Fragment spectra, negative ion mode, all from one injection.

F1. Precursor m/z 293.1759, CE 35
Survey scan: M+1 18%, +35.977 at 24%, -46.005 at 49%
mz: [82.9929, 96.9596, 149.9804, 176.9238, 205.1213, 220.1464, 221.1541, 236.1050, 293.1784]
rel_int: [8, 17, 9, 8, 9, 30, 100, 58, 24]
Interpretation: Candidate ion formulas, none certain: C17H25O4-, score 0.83. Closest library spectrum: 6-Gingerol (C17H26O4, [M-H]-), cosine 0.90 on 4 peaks; too weak to name it. Elutes at 1.6 min.

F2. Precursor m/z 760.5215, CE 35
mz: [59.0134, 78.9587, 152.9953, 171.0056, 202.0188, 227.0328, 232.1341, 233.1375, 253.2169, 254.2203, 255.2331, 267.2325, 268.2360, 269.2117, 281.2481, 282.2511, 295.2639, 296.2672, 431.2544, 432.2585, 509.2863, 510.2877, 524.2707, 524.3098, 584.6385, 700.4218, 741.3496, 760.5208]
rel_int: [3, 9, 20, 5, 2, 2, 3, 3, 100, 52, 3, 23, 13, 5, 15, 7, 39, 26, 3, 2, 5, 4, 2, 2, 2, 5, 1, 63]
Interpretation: Tentative composition C41H76O10P-. Elutes at 1.0 min.

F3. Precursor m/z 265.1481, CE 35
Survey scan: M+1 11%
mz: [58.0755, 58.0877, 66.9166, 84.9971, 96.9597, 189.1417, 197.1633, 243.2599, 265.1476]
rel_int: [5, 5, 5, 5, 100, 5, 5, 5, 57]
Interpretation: Tentative composition C12H25O4S-. Class: Organic sulfuric acids and derivatives. Elutes at 2.3 min.
Fragment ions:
96.9597 HO4S-
265.1476 precursor
Chance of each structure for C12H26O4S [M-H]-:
Dodecyl sulfate, CCCCCCCCCCCCOS(=O)(=O)O, p=0.30
something else, p=0.70

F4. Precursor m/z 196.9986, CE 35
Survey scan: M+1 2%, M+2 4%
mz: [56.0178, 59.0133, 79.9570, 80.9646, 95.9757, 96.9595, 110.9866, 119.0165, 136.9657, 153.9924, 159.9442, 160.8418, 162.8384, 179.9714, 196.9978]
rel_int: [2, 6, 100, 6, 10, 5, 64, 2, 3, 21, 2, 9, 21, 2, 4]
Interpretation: Likely inorganic or metal-containing ion. Elutes at 2.2 min.

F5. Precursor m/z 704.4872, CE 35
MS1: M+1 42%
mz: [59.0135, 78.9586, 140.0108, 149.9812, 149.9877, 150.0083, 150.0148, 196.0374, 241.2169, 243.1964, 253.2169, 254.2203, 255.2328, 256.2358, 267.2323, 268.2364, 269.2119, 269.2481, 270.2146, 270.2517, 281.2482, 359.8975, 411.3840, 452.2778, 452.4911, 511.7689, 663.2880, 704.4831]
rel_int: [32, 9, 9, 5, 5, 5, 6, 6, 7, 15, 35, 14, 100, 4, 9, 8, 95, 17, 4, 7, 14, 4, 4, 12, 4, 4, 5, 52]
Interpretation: Tentatively the lipid PE 32:1;O (C37H72NO9P, [M-H]-). Elutes at 1.4 min.
Fragment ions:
59.0135 C2H3O2-
78.9586 O3P-
140.0108 C2H7NO4P-
196.0374 C5H11NO5P-
241.2169 C15H29O2-
243.1964 C14H27O3-
253.2169 C16H29O2-
255.2328 C16H31O2-
267.2323 C17H31O2-
269.2119 C16H29O3-
269.2481 C17H33O2-
281.2482 C18H33O2-
411.3840 C26H51O3-
452.2778 C21H43NO7P-
704.4831 precursor

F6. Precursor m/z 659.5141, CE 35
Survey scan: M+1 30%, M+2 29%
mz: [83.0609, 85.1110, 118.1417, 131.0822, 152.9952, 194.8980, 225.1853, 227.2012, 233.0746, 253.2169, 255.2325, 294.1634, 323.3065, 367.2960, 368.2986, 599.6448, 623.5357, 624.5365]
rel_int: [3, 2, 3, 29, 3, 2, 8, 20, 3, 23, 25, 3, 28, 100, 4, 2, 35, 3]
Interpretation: Ion C37H72ClN2O5-, likely [M+Cl]- of C37H72N2O5; structure open. Class: Carboxylic acids and derivatives. This ion alone may not settle the call. Elutes at 1.7 min.
Fragment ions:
131.0822 C5H11N2O2-
225.1853 C14H25O2-
227.2012 C14H27O2-
253.2169 C16H29O2-
255.2325 C16H31O2-
323.3065 C20H39N2O-
367.2960 C21H39N2O3-
623.5357 C37H71N2O5- (HCl lost)

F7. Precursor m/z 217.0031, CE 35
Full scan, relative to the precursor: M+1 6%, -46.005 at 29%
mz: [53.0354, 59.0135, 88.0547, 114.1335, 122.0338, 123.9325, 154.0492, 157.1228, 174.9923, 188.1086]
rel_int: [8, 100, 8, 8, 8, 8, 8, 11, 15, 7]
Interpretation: Mass differences fit C2H2O to 174.9923. Candidate ion formulas, none certain: C4H11O6P2-, score 0.12. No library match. Elutes at 1.5 min.

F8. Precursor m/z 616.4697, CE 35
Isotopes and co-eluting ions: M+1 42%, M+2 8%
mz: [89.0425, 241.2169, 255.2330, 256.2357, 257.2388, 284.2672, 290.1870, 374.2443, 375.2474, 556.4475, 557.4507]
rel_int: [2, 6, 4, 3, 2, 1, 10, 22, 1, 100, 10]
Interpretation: Mass differences fit C2H4O2 to 556.4475. Candidate ion formulas, none certain: C36H62N3O5-, score 0.69. The first would be C36H63N3O5 as [M-H]-. Assuming C36H62N3O5-: main product ions: 556.4475 C34H58N3O3-, 374.2443 C21H32N3O3-, 290.1870 C16H24N3O2-, 241.2169 C15H29O2-. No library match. Elutes at 1.0 min.

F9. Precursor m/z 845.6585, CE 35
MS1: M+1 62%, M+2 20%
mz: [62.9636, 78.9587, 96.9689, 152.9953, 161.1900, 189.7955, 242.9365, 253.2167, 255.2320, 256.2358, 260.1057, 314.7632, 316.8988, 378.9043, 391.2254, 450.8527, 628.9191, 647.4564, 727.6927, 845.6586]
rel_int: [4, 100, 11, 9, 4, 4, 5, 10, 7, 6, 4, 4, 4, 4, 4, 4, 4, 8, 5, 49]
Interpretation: Tentative composition C55H90O4P-. Elutes at 1.3 min.
Fragment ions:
78.9587 O3P-
96.9689 H2O4P-
845.6586 precursor
Chance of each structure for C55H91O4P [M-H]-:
undecaprenyl phosphate, CC(C)=CCCC(C)=CCCC(C)=CCCC(C)=CCCC(C)=CCCC(C)=CCCC(C)=CCCC(C)=CCCC(C)=CCCC(C)=CCCC(C)=CCOP(=O)(O)O, p=0.46
something else, p=0.54

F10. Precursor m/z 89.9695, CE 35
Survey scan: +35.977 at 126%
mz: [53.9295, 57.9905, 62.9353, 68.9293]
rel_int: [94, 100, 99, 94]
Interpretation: Likely inorganic or metal-containing ion. Elutes at 1.9 min.

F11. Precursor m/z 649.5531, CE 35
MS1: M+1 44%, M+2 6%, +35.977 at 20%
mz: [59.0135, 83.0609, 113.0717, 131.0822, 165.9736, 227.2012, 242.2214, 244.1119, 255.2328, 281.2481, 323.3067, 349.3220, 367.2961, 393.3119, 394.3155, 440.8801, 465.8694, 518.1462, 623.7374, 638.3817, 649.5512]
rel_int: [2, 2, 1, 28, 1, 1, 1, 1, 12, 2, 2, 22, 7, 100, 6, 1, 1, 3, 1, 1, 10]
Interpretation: Tentatively CCCCCCCCC=CC(CCCCCCC(=O)NC(CCCN)C(=O)O)OC(=O)CCCCCCCCCCCCCCC or a related isomer (C39H74N2O5, [M-H]-). Class: Carboxylic acids and derivatives. Elutes at 1.4 min.
Fragment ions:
131.0822 C5H11N2O2-
255.2328 C16H31O2-
349.3220 C22H41N2O-
367.2961 C21H39N2O3-
393.3119 C23H41N2O3-
649.5512 precursor
Chance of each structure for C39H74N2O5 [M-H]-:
CCCCCCCCC=CC(CCCCCCC(=O)NC(CCCN)C(=O)O)OC(=O)CCCCCCCCCCCCCCC, p=0.66
something else, p=0.34

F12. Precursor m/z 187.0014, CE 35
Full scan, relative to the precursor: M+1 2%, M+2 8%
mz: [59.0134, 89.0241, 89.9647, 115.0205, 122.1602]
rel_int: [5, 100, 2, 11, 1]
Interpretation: Mass differences fit H3PO4 to 89.0241. Candidate ion formulas, none certain: C3H8O7P-, score 0.89. The first would be C3H9O7P as [M-H]-. Assuming C3H8O7P-: fragment formulas: 89.0241 C3H5O3-, 59.0134 C2H3O2-. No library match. Elutes at 2.5 min.

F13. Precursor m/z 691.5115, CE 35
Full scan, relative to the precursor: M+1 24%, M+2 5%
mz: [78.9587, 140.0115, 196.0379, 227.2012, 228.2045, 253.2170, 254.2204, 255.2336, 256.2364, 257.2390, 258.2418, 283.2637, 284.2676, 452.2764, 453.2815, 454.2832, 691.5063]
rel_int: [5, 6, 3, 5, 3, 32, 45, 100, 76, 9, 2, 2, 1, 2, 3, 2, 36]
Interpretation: Ion formula C37H73NO8P-; adduct and structure open. What was isolated is the M+1 isotope of that ion. Elutes at 1.3 min.

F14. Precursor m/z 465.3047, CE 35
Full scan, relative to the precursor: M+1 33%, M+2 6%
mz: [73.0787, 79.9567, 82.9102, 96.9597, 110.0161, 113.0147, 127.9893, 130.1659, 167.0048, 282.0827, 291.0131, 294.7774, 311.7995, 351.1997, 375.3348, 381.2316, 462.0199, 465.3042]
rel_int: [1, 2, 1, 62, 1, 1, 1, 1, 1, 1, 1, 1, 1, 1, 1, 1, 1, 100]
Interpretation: Tentatively cholesterol sulfate, CC(C)CCCC(C)C1CCC2C3CC=C4CC(OS(=O)(=O)O)CCC4(C)C3CCC12C or a related isomer (C27H46O4S, [M-H]-). Class: Steroids and steroid derivatives. Elutes at 0.9 min.
Fragment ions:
96.9597 HO4S-
465.3042 precursor
Chance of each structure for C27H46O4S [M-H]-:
cholesterol sulfate, CC(C)CCCC(C)C1CCC2C3CC=C4CC(OS(=O)(=O)O)CCC4(C)C3CCC12C, p=0.30
CC(CCC(C)(C)C)C1CCC2C3CC=C4CC(OS(=O)(=O)O)CCC4(C)C3CCC12C, p=0.07
CC(C)CCCC(C)C1CCC2C3CC=C4C(OS(=O)(=O)O)CCCC4(C)C3CCC12C, p=0.06
CC(C)CCCC(C)C1CC2C3CC=C4CC(OS(=O)(=O)O)CCC4(C)C3CCC2(C)C1, p=0.04
something else, p=0.53

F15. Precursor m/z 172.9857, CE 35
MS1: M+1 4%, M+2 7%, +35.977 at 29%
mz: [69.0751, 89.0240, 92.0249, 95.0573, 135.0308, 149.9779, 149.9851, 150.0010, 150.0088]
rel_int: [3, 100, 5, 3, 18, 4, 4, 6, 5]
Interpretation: No confident formula. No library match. Elutes at 2.5 min.

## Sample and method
Sample origin: Vibrio cholerae
MS platform: Thermo Fusion Orbitrap
Study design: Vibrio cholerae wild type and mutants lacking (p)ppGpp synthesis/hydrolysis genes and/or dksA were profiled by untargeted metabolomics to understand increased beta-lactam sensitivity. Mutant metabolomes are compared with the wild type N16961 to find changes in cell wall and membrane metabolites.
Strain: N16961 background
Genotype: wild type
Method: hilic neg
Material: bacterial cells
Title: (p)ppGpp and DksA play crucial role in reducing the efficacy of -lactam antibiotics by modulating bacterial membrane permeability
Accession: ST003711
